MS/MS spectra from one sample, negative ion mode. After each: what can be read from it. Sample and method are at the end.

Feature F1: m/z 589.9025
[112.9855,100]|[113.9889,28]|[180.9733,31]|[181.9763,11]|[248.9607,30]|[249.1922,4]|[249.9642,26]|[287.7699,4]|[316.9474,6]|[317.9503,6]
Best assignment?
Reads as inorganic or metal-containing ion. Confidence 0.80. Eluted at 1011 s. Energy setting: 30.

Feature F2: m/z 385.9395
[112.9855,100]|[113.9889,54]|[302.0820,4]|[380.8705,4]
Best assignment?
Reads as inorganic or metal-containing ion. This scan alone may not settle the call. Confidence 0.78. Eluted at 1011 s. Energy setting: 30.

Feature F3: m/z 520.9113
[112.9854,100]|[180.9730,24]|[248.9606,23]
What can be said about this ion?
Reads as inorganic or metal-containing ion. Confidence 0.80. Eluted at 1011 s. Energy setting: 30.

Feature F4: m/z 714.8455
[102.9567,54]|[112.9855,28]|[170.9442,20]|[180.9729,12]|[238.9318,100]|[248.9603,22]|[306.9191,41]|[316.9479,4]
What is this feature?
Reads as salt cluster ion (C10H10O20ClNa10-). Confidence 0.77. Eluted at 1012 s. Energy setting: 30.

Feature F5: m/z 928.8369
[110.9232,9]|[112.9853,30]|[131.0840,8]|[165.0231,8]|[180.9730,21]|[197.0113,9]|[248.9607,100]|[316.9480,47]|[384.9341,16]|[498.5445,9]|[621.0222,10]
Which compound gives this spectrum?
Reads as salt cluster ion (C14H10O24F6Na11-). Confidence 0.85. Eluted at 1012 s. Energy setting: 30.

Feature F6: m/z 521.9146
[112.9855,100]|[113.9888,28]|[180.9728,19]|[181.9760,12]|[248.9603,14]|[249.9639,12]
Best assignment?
Reads as inorganic or metal-containing ion. Confidence 0.80. Eluted at 1012 s. Energy setting: 30.

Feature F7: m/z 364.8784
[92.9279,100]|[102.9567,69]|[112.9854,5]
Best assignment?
Reads as inorganic or metal-containing ion. Confidence 0.80. Eluted at 1013 s. Energy setting: 30.

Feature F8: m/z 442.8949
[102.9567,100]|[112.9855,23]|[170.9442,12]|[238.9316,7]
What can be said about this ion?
Reads as inorganic or metal-containing ion. Confidence 0.80. Eluted at 1014 s. Energy setting: 30.

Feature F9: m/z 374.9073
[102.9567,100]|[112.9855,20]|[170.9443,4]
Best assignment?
Reads as salt cluster ion (C5H5O10ClNa5-). Confidence 0.97. Eluted at 1014 s. Energy setting: 30.

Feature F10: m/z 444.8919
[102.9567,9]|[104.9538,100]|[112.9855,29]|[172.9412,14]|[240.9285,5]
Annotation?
Reads as inorganic or metal-containing ion. Confidence 0.80. Eluted at 1014 s. Energy setting: 30.

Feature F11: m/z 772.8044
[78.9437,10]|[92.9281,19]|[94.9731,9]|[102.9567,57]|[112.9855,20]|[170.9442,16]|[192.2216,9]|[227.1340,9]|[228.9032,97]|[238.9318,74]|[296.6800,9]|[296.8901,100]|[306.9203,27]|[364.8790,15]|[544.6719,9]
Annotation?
Reads as salt cluster ion (C10H10O20Cl2Na11-). Confidence 0.85. Eluted at 1014 s. Energy setting: 30.

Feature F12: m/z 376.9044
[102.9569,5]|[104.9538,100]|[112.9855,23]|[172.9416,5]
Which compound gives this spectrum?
Reads as inorganic or metal-containing ion. Confidence 0.80. Eluted at 1014 s. Energy setting: 30.

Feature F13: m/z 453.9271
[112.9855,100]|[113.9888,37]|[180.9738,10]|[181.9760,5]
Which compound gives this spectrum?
Reads as inorganic or metal-containing ion. Confidence 0.80. Eluted at 1014 s. Energy setting: 30.

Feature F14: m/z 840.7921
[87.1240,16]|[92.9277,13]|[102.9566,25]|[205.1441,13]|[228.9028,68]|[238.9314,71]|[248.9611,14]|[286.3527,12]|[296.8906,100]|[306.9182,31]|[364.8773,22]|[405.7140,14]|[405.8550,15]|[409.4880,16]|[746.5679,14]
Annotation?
Reads as salt cluster ion (C11H11O22Cl2Na12-). Confidence 0.87. Eluted at 1014 s. Energy setting: 30.

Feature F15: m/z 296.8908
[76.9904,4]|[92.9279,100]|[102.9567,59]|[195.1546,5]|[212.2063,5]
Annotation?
Reads as inorganic or metal-containing ion. Confidence 0.65. Eluted at 1014 s. Energy setting: 30.

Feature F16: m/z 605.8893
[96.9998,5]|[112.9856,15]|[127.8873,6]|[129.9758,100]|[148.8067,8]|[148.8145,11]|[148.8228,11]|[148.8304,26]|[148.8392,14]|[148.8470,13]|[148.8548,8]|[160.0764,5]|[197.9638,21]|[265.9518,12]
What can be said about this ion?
Reads as inorganic or metal-containing ion. Confidence 0.80. Eluted at 1015 s. Energy setting: 30.

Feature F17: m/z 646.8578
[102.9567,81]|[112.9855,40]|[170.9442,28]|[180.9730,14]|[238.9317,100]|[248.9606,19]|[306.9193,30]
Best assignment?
Reads as inorganic or metal-containing ion. Confidence 0.80. Eluted at 1015 s. Energy setting: 30.

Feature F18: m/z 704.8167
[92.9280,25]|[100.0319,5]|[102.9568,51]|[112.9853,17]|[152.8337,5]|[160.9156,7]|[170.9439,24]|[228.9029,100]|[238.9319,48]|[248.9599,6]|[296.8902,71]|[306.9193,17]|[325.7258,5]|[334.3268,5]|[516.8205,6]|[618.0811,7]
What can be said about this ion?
Reads as salt cluster ion (C9H9O18Cl2Na10-). Confidence 0.92. Eluted at 1015 s. Energy setting: 30.

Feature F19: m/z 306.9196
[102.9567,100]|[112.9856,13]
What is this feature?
Reads as salt cluster ion (C4H4O8ClNa4-). Confidence 0.97. Eluted at 1015 s. Energy setting: 30.

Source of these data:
Species: Helicoverpa armigera
Mass spectrometer: Thermo Fusion Tribrid Orbitrap
Study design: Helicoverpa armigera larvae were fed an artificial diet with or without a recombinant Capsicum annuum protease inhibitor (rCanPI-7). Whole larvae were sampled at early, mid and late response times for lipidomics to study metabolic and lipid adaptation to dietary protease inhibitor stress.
Material: whole larvae
Method: negative mode
Treatment: artificial diet (control)
Time: mid response (12-24 h)
Medium: artificial diet
Project: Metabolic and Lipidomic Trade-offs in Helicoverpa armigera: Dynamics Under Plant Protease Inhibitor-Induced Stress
